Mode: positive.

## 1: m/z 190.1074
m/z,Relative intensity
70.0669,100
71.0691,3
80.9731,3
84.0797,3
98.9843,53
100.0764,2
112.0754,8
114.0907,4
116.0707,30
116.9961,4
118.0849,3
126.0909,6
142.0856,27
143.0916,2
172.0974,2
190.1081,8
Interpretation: Best ion formula, uncertain: C8H16NO4+. Much of the strong signal is not assigned to this ion. Observed at 19 s.

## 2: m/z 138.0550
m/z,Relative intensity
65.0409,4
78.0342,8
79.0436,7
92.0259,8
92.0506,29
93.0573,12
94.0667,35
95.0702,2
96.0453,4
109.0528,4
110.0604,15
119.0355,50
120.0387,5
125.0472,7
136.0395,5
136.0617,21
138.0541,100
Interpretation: Best ion formula, uncertain: C7H8NO2+. This spectrum alone may not be enough to confirm it. Observed at 19 s.

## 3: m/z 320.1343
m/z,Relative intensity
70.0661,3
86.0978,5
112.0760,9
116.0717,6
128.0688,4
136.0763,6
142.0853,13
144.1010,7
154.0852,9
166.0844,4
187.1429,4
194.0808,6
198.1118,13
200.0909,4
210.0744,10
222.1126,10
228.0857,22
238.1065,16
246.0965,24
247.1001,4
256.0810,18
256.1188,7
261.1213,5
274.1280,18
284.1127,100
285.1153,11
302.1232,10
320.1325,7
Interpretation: Ion C13H22NO8+, likely [M+H]+ of C13H21NO8; structure open. Observed at 28 s.

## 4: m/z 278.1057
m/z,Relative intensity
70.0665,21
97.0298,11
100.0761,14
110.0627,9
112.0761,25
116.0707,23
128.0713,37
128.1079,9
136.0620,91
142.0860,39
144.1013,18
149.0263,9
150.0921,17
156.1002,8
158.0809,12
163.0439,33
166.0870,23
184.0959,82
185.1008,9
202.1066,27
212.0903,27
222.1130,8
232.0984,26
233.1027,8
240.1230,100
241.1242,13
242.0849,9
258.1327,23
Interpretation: By mass alone: 150.0921 C9H12NO+, 142.0860 C7H12NO2+, 136.0620 C5H6N5+, 128.0713 C6H10NO2+, 116.0707 C5H10NO2+, 112.0761 C6H10NO+, 100.0761 C5H10NO+. No confident formula. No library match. Observed at 29 s.

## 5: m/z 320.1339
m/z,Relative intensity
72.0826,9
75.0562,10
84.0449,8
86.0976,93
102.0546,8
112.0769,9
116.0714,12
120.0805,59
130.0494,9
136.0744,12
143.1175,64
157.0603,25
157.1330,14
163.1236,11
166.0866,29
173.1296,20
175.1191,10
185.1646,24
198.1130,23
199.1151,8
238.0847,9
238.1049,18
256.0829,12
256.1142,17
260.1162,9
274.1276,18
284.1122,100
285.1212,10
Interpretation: Best ion formula, uncertain: C13H22NO8+. Observed at 33 s.

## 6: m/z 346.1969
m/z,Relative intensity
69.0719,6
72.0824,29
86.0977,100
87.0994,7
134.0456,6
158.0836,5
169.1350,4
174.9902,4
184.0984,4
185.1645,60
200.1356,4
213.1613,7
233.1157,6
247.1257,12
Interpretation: Best ion formula, uncertain: C15H28N3O6+. This spectrum alone may not be enough to confirm it. Observed at 35 s.

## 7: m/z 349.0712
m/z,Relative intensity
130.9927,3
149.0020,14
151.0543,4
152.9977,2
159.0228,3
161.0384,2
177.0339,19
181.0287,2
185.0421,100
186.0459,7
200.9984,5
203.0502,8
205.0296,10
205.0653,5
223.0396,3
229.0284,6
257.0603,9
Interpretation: No confident formula. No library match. Observed at 40 s.

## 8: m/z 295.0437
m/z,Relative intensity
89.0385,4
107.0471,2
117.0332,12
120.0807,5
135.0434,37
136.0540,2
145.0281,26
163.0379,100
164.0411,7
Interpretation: By mass alone: 117.0332 C8H5O+. Candidate ion formulas, none certain: C7H12N4O7P+ (74% of fragment height). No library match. Observed at 53 s.

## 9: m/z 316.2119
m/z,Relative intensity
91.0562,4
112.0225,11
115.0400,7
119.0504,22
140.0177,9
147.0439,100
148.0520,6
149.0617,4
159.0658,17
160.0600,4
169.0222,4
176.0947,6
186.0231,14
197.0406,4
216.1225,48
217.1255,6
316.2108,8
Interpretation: Best ion formula, uncertain: C16H30NO5+. This spectrum alone may not be enough to confirm it. Observed at 89 s.
Peaks: m/z 115.0400 C5H7O3+; m/z 147.0439 C9H7O2+; m/z 159.0658 C7H11O4+; m/z 316.2108 C16H30NO5+ (precursor)

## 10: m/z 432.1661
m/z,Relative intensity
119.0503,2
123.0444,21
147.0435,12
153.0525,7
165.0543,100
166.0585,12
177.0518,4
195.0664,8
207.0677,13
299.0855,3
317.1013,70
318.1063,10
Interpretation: Best ion formula, uncertain: C22H26NO8+. Observed at 185 s.
Peaks: m/z 123.0444 C7H7O2+; m/z 147.0435 C9H7O2+; m/z 165.0543 C9H9O3+; m/z 195.0664 C10H11O4+; m/z 207.0677 C14H9NO+•

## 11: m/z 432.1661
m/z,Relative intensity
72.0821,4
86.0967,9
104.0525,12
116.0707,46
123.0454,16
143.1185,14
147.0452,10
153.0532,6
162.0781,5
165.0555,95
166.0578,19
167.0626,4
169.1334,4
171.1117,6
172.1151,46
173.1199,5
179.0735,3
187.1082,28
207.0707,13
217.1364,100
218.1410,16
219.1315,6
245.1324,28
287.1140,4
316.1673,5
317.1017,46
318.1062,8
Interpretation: Best ion formula, uncertain: C22H26NO8+. This scan alone may not settle the call. Much of the strong signal is not assigned to this ion. Observed at 200 s.

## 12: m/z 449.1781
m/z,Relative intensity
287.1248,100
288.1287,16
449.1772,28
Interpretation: Ion C21H30NaO9+, likely [M+Na]+ of C21H30O9; structure open. Observed at 229 s.

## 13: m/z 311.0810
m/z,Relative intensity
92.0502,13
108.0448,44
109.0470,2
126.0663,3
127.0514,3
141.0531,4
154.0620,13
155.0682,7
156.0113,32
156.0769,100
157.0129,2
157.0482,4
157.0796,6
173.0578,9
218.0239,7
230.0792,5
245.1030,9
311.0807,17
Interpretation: [M+H]+ of C12H14N4O4S, probably Sulfadimethoxine, COc1cc(NS(=O)(=O)c2ccc(N)cc2)nc(OC)n1. Class: Benzene and substituted derivatives. Observed at 263 s.
Candidates for C12H14N4O4S [M+H]+, with the chance of each: Sulfadimethoxine, COc1cc(NS(=O)(=O)c2ccc(N)cc2)nc(OC)n1, p=79%; sulphamoprine, COc1cc(OC)nc(NS(=O)(=O)c2ccc(N)cc2)n1, p=9%; Sulfadoxine, COc1ncnc(NS(=O)(=O)c2ccc(N)cc2)c1OC, p=5%; other, p=7%
Peaks: m/z 92.0502 C6H6N+; m/z 108.0448 C6H6NO+; m/z 154.0620 C6H8N3O2+; m/z 156.0113 C6H6NO2S+; m/z 156.0769 C6H10N3O2+; m/z 218.0239 C6H8N3O4S+ loss of C6H7N; m/z 245.1030 C12H13N4O2+ loss of H2O2S; m/z 311.0807 C12H15N4O4S+ (precursor)

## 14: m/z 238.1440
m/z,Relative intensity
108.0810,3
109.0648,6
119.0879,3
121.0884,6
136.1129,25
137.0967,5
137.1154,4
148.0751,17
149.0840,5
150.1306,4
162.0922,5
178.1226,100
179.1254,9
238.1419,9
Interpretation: Ion C13H20NO3+, likely [M+H]+ of C13H19NO3; structure open. Observed at 330 s.
Peaks: m/z 109.0648 C7H9O+; m/z 136.1129 C9H14N+; m/z 137.0967 C9H13O+; m/z 148.0751 C9H10NO+ loss of C4H10O2; m/z 162.0922 C10H12NO+ loss of C3H8O2; m/z 178.1226 C11H16NO+ loss of C2H4O2; m/z 238.1419 C13H20NO3+ (precursor)

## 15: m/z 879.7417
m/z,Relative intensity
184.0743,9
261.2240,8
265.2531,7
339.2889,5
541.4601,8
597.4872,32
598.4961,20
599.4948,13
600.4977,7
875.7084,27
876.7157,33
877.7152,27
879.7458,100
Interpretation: Best ion formula, uncertain: C57H99O6+. Observed at 587 s.

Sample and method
Source given for the study: food fermentation metagenome
MS platform: maXis
Study design: Untargeted metabolomics survey of fermented liquids, beverages and infant formulas from the Global FoodOmics project, extracted with ethanol. The runs cover many different food types with no treatment design; blanks and standard mixes are included.
Preparation in this study: Standard ethanol extraction; C18 reversed-phase UHPLC, Bruker maXis Impact QTOF, positive polarity LC-MS/MS.
Method: C18 RP-UHPLC, positive polarity, maXis Impact
Material: rose wine
Food category: Wine_table_red
Extract: ethanol
Project: GFOP - Food - Plate18 fermentedLQ
